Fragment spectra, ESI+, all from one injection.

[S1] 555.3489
<188.077, 7>
<207.969, 7>
<211.130, 28> = C10H20NaO3+
<239.161, 14> = C12H24NaO3+
<243.127, 7>
<357.187, 42>
<358.191, 7>
<385.217, 9> = C18H34NaO7+
<386.218, 13>
<409.290, 35> = C22H42NaO5+
<410.294, 8>
<445.201, 7>
<529.355, 8>
<555.348, 100> = C28H52NaO9+ (precursor)
Result: Tentative composition C28H52NaO9+. This scan alone may not settle the call. Observed at 8.1 min.

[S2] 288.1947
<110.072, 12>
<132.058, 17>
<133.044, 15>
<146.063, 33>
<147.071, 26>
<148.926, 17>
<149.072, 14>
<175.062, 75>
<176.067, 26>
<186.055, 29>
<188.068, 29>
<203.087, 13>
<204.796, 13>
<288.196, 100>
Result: The ion is C18H26NO2+. Some main peaks are unassigned, so the spectrum may be mixed. Observed at 8.3 min.

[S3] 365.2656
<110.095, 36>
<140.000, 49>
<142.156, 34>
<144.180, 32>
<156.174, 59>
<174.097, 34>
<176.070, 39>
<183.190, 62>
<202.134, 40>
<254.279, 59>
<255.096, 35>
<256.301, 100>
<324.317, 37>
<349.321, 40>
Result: Tentative composition C22H37O4+. Possibly formed in the source. Some main peaks are unassigned, so the spectrum may be mixed. Observed at 8.3 min.

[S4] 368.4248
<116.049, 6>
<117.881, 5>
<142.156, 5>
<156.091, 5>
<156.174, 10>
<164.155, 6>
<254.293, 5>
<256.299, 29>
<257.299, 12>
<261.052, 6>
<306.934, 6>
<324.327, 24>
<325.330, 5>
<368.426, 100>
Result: C25H54N+; most likely C25H54N as [M]+. No structure assigned. Observed at 8.3 min.

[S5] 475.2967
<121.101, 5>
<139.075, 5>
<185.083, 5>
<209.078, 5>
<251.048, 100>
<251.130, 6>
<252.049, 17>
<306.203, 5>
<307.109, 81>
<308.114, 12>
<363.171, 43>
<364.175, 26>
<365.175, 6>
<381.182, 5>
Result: Tentative composition C28H44O4P+. Observed at 8.4 min.

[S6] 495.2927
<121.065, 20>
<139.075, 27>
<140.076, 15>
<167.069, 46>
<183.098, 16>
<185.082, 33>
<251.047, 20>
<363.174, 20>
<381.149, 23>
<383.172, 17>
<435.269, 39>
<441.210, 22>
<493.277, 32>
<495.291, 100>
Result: Losses from the precursor: C2H4O2 to 435.269. Low-mass fragments fit 121.065 C8H9O+. Observed at 8.4 min.

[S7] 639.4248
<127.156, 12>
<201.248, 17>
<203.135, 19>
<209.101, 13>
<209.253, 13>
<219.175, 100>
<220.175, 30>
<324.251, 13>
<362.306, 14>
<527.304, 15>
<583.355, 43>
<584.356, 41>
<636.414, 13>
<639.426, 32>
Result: Tentative composition C39H59O7+. Another ion of the same compound would help confirm this. Some main peaks are unassigned, so the spectrum may be mixed. Observed at 8.6 min.

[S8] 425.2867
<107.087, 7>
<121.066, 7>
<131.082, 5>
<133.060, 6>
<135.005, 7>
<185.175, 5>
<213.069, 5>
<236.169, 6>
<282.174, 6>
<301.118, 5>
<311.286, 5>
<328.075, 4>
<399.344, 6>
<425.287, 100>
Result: Tentative composition C22H42NaO6+. This scan alone may not settle the call. Observed at 8.6 min.

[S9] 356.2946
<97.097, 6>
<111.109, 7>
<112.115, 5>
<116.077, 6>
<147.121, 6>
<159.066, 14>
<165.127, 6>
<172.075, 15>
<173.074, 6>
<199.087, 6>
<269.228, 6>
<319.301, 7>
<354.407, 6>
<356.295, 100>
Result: Tentative composition C24H38NO+. This scan alone may not settle the call. Observed at 8.7 min.

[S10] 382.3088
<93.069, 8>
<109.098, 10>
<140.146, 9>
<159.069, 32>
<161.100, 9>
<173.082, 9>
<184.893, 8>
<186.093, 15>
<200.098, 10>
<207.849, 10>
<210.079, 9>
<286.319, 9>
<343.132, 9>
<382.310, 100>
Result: Tentative composition C26H40NO+. This scan alone may not settle the call. Observed at 8.8 min.

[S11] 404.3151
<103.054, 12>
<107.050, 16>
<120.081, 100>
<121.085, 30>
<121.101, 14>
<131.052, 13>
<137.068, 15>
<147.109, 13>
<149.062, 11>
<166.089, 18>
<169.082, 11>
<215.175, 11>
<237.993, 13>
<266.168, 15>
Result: [M+H]+ of C25H41NO3; a weak lead is Phe-C16:0, CCCCCCCCCCCCCCCC(=O)NC(Cc1ccccc1)C(=O)O or something close to it. Observed at 8.8 min.

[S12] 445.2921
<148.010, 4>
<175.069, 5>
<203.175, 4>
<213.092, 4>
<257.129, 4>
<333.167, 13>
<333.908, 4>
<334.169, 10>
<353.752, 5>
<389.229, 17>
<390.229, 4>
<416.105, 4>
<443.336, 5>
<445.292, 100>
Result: Tentative composition C25H42NaO5+. Another ion of the same compound would help confirm this. Observed at 9.0 min.

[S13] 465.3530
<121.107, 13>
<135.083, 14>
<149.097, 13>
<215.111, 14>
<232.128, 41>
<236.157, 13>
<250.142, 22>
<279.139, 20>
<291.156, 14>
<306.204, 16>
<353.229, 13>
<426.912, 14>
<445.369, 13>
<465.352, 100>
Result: Low-mass fragments fit 149.097 C10H13O+. Observed at 9.0 min.

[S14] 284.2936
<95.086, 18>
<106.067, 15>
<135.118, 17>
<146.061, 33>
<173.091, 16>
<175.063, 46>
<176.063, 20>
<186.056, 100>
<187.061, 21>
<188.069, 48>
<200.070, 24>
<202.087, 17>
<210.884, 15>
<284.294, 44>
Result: Tentative composition C18H38NO+. This scan alone may not settle the call. Some main peaks are unassigned, so the spectrum may be mixed. Observed at 9.1 min.

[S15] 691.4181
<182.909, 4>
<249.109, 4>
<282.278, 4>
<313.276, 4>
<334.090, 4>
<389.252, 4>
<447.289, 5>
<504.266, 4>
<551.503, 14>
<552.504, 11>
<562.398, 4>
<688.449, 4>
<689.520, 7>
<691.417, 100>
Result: Tentative composition C40H60NaO8+. Another ion of the same compound would help confirm this. Observed at 9.3 min.

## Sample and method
Species named by the depositors: Homo sapiens
MS platform: maXis
Preparation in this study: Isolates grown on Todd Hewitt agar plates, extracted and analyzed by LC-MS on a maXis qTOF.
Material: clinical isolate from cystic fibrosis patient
Medium: Todd Hewitt agar
Title: CF Strains Todd Hewitt Agar
